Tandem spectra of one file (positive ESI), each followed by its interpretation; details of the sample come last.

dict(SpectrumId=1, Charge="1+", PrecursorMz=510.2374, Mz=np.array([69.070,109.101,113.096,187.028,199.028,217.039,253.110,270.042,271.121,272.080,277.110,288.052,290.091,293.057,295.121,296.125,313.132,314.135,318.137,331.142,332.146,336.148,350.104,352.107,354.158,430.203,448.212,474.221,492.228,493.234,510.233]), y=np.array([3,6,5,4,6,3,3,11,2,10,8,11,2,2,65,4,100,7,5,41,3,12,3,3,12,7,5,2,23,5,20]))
Neutral losses: H2O to 492.228. Candidate ion formulas, none certain: C22H42NO8P2+ 0.73. If right, neutral C22H41NO8P2, [M+H]+. If C22H42NO8P2+: fragments: 492.228 C22H40NO7P2+, 354.158 C14H30NO5P2+, 336.148 C14H28NO4P2+, 331.142 C12H29O6P2+, 318.137 C14H26NO3P2+, 313.132 C12H27O5P2+, 295.121 C12H25O4P2+, 277.110 C12H23O3P2+, 272.080 C8H20NO5P2+, 199.028 C5H13O4P2+, 187.028 C4H13O4P2+, 113.096 C7H13O+, 109.101 C8H13+. Retention time: 4.0 min.

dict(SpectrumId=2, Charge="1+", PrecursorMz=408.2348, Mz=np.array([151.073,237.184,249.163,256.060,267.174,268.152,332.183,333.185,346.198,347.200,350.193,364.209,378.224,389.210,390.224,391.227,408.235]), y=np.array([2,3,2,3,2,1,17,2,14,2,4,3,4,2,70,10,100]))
Best ion formula, uncertain: C20H35NNaO6+. Confidence 0.65. Retention time: 3.7 min.
Peaks:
408.235 C20H35NNaO6+ (precursor)
390.224 C20H33NNaO5+ loss of H2O
378.224 C19H33NNaO5+ loss of CH2O
364.209 C18H31NNaO5+ loss of C2H4O
350.193 C17H29NNaO5+ loss of C3H6O
346.198 C18H29NNaO4+ loss of C2H6O2
332.183 C17H27NNaO4+ loss of C3H8O2
237.184 C15H25O2+ loss of C5H10NNaO4

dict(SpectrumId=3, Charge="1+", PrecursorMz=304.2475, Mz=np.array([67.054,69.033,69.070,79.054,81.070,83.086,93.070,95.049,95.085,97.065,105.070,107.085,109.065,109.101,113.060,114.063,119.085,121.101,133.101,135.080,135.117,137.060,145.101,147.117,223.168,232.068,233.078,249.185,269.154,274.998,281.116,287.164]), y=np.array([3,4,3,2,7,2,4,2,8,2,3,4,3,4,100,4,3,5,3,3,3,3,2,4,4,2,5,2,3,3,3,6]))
Candidate ion formulas, none certain: C16H34NO4+ 0.79. If C16H34NO4+: main product ions: 223.168 C14H23O2+, 113.060 C6H9O2+, 109.101 C8H13+, 107.085 C8H11+, 95.085 C7H11+, 81.070 C6H9+. Retention time: 3.9 min.

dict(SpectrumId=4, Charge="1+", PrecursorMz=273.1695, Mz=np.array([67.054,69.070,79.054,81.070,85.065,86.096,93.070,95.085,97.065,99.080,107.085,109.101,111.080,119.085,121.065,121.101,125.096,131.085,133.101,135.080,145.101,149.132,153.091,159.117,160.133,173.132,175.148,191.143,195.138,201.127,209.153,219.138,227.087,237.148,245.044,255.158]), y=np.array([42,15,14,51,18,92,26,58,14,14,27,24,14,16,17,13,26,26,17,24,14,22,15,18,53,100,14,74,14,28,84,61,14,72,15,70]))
Neutral losses: 2 H2O to 237.148, 3 H2O to 219.138, CH2O2 + H2O to 209.153. Small ions: 153.091 C9H13O2+, 149.132 C11H17+, 125.096 C8H13O+, 111.080 C7H11O+, 109.101 C8H13+, 107.085 C8H11+, 99.080 C6H11O+, 97.065 C6H9O+, 95.085 C7H11+, 93.070 C7H9+, 86.096 C5H12N+, 85.065 C5H9O+, 81.070 C6H9+, 79.054 C6H7+, 69.070 C5H9+, 67.054 C5H7+. Commonly read as 86.096 (leucine or isoleucine immonium), though other structures fit. Retention time: 3.8 min.

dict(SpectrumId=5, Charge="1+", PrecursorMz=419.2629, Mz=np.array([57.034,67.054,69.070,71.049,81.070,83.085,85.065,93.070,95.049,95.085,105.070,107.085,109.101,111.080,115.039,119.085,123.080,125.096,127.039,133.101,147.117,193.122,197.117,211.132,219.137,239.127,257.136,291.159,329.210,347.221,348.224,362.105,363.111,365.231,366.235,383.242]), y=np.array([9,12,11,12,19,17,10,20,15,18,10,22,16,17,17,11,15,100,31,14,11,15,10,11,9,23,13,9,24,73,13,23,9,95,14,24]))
Neutral losses: 2 H2O to 383.242, 3 H2O to 365.231. Candidate ion formulas, none certain: C21H39O8+ 0.71. If right, neutral C21H38O8, [M+H]+. If C21H39O8+: assigned ions: 383.242 C21H35O6+, 365.231 C21H33O5+, 347.221 C21H31O4+, 329.210 C21H29O3+, 219.137 C14H19O2+, 211.132 C12H19O3+, 197.117 C11H17O3+, 193.122 C12H17O2+, 147.117 C11H15+, 133.101 C10H13+, 127.039 C6H7O3+, 125.096 C8H13O+, 123.080 C8H11O+, 119.085 C9H11+, 115.039 C5H7O3+, 111.080 C7H11O+, 109.101 C8H13+, 107.085 C8H11+, 105.070 C8H9+, 95.085 C7H11+, 95.049 C6H7O+, 93.070 C7H9+, 85.065 C5H9O+, 83.085 C6H11+, 81.070 C6H9+, 71.049 C4H7O+, 69.070 C5H9+, 67.054 C5H7+, 57.034 C3H5O+. Retention time: 3.7 min.

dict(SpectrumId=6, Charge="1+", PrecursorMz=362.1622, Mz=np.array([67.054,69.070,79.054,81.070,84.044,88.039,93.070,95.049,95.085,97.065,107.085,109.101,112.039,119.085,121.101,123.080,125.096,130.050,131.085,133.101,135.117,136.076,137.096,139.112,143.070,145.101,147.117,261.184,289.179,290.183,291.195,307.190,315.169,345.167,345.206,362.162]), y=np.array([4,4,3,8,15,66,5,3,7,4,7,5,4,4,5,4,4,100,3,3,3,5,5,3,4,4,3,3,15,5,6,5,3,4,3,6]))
Best ion formula, uncertain: C16H28NO6S+. Confidence 0.56. Retention time: 3.7 min.
Peaks:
362.162 C16H28NO6S+ (precursor)
137.096 C9H13O+
136.076 C8H10NO+
130.050 C5H8NO3+
125.096 C8H13O+
123.080 C8H11O+
119.085 C9H11+
112.039 C5H6NO2+
109.101 C8H13+
107.085 C8H11+
97.065 C6H9O+
95.085 C7H11+
93.070 C7H9+
88.039 C3H6NO2+
84.044 C4H6NO+
81.070 C6H9+

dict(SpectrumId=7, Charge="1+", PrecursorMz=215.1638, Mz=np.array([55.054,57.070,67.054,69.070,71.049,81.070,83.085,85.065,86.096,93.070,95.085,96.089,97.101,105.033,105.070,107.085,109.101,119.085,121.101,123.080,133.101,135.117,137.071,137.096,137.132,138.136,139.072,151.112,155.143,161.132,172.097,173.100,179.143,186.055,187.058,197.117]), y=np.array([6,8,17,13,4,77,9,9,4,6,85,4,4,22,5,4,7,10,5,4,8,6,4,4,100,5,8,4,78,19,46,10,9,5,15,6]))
Likely formula C12H22O3 ([M+H]+, ion C12H23O3+). Confidence 0.93. Retention time: 3.8 min.
Peaks:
179.143 C12H19O+ loss of 2 H2O
161.132 C12H17+ loss of 3 H2O
155.143 C10H19O+ loss of C2H4O2
137.132 C10H17+ loss of C2H6O3
137.096 C9H13O+ loss of C3H10O2
135.117 C10H15+ loss of C2H8O3
133.101 C10H13+ loss of C2H10O3
119.085 C9H11+ loss of C3H12O3
109.101 C8H13+ loss of C4H10O3
105.070 C8H9+ loss of C4H14O3
97.101 C7H13+ loss of C5H10O3
95.085 C7H11+ loss of C5H12O3
93.070 C7H9+ loss of C5H14O3
85.065 C5H9O+ loss of C7H14O2
83.085 C6H11+ loss of C6H12O3
81.070 C6H9+ loss of C6H14O3
71.049 C4H7O+ loss of C8H16O2
69.070 C5H9+ loss of C7H14O3
67.054 C5H7+ loss of C7H16O3
57.070 C4H9+ loss of C8H14O3
55.054 C4H7+ loss of C8H16O3

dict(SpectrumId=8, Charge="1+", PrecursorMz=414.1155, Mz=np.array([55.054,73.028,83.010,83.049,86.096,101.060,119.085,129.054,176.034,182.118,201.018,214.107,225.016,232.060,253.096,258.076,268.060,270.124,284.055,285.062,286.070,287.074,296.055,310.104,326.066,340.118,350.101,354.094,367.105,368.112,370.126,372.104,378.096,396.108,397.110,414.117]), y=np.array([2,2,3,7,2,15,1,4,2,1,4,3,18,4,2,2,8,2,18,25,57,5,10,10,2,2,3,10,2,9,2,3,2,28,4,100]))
Neutral losses: C2H4O2 to 354.094. Small ions: 129.054 C6H9O3+, 101.060 C5H9O2+, 83.049 C5H7O+. Retention time: 3.9 min.

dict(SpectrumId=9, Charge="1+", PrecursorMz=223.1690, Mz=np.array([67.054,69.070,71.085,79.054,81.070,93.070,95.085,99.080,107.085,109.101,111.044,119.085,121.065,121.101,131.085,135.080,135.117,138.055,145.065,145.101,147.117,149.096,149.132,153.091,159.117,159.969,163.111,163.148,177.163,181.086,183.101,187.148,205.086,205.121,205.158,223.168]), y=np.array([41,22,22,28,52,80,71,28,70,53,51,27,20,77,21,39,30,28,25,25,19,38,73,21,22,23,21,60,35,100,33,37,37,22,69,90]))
Composition C14H23O2+; not identified further. Confidence 1.00. Retention time: 3.8 min.
Peaks:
223.168 C14H23O2+ (precursor)
205.158 C14H21O+ loss of H2O
187.148 C14H19+ loss of 2 H2O
177.163 C13H21+ loss of CH2O2
163.148 C12H19+ loss of C2H4O2
163.111 C11H15O+ loss of C3H8O
159.117 C12H15+ loss of C2H8O2
153.091 C9H13O2+ loss of C5H10
149.132 C11H17+ loss of C3H6O2
149.096 C10H13O+ loss of C4H10O
147.117 C11H15+ loss of C3H8O2
145.101 C11H13+ loss of C3H10O2
135.117 C10H15+ loss of C4H8O2
135.080 C9H11O+ loss of C5H12O
121.065 C8H9O+ loss of C6H14O
119.085 C9H11+ loss of C5H12O2
111.044 C6H7O2+ loss of C8H16
109.101 C8H13+ loss of C6H10O2
107.085 C8H11+ loss of C6H12O2
99.080 C6H11O+ loss of C8H12O
95.085 C7H11+ loss of C7H12O2
93.070 C7H9+ loss of C7H14O2
81.070 C6H9+ loss of C8H14O2
79.054 C6H7+ loss of C8H16O2
71.085 C5H11+ loss of C9H12O2
69.070 C5H9+ loss of C9H14O2
67.054 C5H7+ loss of C9H16O2

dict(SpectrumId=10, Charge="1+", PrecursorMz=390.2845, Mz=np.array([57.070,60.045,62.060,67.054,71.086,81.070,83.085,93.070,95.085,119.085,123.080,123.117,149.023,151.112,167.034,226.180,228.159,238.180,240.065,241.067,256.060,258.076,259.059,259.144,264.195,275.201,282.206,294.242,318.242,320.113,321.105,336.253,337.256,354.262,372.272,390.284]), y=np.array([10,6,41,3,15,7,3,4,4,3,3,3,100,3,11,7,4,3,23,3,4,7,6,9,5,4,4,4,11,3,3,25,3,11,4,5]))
Best ion formula, uncertain: C20H40NO6+. Confidence 0.72. Retention time: 3.7 min.
Chance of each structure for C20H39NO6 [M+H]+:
sphingofungin B, CCCCCCC(O)CCCCCCC=CC(O)C(O)C(O)C(N)C(=O)O, p=0.32
other, p=0.68
Peaks:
390.284 C20H40NO6+ (precursor)
354.262 C20H36NO4+ loss of 2 H2O
336.253 C20H34NO3+ loss of 3 H2O
318.242 C20H32NO2+ loss of H8O4
226.180 C13H24NO2+ loss of C7H16O4
167.034 C8H7O4+
149.023 C8H5O3+
95.085 C7H11+
93.070 C7H9+
81.070 C6H9+
71.086 C5H11+
62.060 C2H8NO+
60.045 C2H6NO+
57.070 C4H9+

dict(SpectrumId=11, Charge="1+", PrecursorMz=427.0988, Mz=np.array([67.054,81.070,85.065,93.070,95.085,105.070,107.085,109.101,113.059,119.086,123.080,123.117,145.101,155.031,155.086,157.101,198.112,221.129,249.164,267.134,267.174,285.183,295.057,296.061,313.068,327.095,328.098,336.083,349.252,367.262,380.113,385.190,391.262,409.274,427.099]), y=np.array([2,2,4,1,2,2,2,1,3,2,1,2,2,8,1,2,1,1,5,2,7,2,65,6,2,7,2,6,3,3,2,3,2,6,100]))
Best ion formula, uncertain: C20H20NaO9+. Confidence 0.89. Retention time: 4.0 min.
Peaks:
427.099 C20H20NaO9+ (precursor)
295.057 C15H12NaO5+ loss of C5H8O4
155.031 C5H8NaO4+
113.059 C6H9O2+
85.065 C5H9O+

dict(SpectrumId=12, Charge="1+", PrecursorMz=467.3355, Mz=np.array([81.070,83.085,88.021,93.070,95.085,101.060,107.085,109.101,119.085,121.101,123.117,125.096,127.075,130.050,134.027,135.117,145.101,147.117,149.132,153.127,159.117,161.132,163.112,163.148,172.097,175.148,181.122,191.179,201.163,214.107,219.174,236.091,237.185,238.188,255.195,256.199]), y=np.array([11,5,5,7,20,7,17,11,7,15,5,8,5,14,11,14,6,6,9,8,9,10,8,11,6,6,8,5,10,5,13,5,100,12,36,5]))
Best ion formula, uncertain: C27H47O6+. Confidence 0.55. Retention time: 3.7 min.
Peaks:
255.195 C15H27O3+
237.185 C15H25O2+
219.174 C15H23O+
201.163 C15H21+
191.179 C14H23+
181.122 C11H17O2+
175.148 C13H19+
163.148 C12H19+
163.112 C11H15O+
161.132 C12H17+
159.117 C12H15+
153.127 C10H17O+
149.132 C11H17+
147.117 C11H15+
145.101 C11H13+
135.117 C10H15+
127.075 C7H11O2+
125.096 C8H13O+
123.117 C9H15+
119.085 C9H11+
109.101 C8H13+
107.085 C8H11+
101.060 C5H9O2+
95.085 C7H11+
93.070 C7H9+
83.085 C6H11+
81.070 C6H9+

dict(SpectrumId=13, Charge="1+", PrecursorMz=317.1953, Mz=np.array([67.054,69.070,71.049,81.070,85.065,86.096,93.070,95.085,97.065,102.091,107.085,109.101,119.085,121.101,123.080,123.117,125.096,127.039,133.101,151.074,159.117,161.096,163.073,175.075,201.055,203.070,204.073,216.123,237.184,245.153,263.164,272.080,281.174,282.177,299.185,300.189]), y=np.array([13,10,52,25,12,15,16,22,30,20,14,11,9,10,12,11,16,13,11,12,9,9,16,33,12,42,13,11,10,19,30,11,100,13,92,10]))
Neutral losses: H2O to 299.185, 2 H2O to 281.174, 3 H2O to 263.164. Small ions: 159.117 C12H15+, 127.039 C6H7O3+, 125.096 C8H13O+, 123.117 C9H15+, 123.080 C8H11O+, 109.101 C8H13+, 107.085 C8H11+, 102.091 C5H12NO+, 97.065 C6H9O+, 95.085 C7H11+, 93.070 C7H9+, 86.096 C5H12N+, 85.065 C5H9O+, 81.070 C6H9+, 71.049 C4H7O+, 69.070 C5H9+, 67.054 C5H7+. Retention time: 3.7 min.

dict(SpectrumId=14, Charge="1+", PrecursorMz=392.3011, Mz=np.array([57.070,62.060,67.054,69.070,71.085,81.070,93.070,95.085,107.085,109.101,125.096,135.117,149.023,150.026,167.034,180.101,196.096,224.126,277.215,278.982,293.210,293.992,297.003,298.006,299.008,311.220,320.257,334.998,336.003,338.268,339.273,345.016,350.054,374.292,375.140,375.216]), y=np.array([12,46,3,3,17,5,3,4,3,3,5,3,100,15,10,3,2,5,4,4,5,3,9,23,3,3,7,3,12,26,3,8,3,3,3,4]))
Neutral losses: 3 H2O to 338.268. Small ions: 81.070 C6H9+, 71.085 C5H11+, 62.060 C2H8NO+, 57.070 C4H9+. Retention time: 4.0 min.

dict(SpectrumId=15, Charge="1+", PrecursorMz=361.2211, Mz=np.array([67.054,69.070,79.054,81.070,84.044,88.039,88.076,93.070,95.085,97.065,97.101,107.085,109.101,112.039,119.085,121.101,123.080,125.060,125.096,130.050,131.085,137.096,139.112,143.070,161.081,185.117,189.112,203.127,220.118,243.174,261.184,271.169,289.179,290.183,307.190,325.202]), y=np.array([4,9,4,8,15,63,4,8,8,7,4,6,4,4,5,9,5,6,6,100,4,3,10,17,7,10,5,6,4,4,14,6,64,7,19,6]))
Neutral losses: 3 H2O to 307.190. Small ions: 161.081 C7H13O4+, 143.070 C7H11O3+, 139.112 C9H15O+, 130.050 C5H8NO3+, 125.096 C8H13O+, 125.060 C7H9O2+, 123.080 C8H11O+, 107.085 C8H11+, 97.065 C6H9O+, 95.085 C7H11+, 93.070 C7H9+, 88.039 C3H6NO2+, 84.044 C4H6NO+, 81.070 C6H9+, 69.070 C5H9+. Retention time: 3.7 min.

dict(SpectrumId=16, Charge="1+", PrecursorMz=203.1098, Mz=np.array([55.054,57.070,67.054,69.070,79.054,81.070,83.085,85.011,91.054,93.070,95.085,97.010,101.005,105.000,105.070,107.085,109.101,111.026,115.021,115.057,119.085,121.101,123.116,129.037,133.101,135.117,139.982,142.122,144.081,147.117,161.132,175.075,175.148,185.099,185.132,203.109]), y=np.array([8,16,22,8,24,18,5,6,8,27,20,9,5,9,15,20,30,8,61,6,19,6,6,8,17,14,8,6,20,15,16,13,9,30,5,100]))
Neutral losses: H2O to 185.099. Candidate ion formulas, none certain: C10H19O2S+ 0.84. If C10H19O2S+: main product ions: 185.099 C10H17OS+, 135.117 C10H15+, 133.101 C10H13+, 129.037 C6H9OS+, 123.116 C9H15+, 119.085 C9H11+, 115.057 C6H11S+, 115.021 C5H7OS+, 111.026 C6H7S+, 109.101 C8H13+, 107.085 C8H11+, 105.070 C8H9+, 105.000 C3H5O2S+, 101.005 C4H5OS+, 97.010 C5H5S+, 95.085 C7H11+, 93.070 C7H9+, 91.054 C7H7+, 85.011 C4H5S+, 83.085 C6H11+, 81.070 C6H9+, 79.054 C6H7+, 69.070 C5H9+, 67.054 C5H7+, 57.070 C4H9+, 55.054 C4H7+. Retention time: 3.7 min.

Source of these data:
Organism: Alternaria
Mass spectrometer: Q Exactive
Study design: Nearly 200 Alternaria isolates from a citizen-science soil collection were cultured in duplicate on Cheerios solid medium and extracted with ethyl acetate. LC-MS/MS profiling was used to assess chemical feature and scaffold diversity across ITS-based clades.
Material: fungal culture extract
Time: 3 weeks
Extract: ethyl acetate
Method: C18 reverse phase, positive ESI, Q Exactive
Title: Chemical and Genetic Fungal Diversity
Tags: LCMS, ALTERNARIA
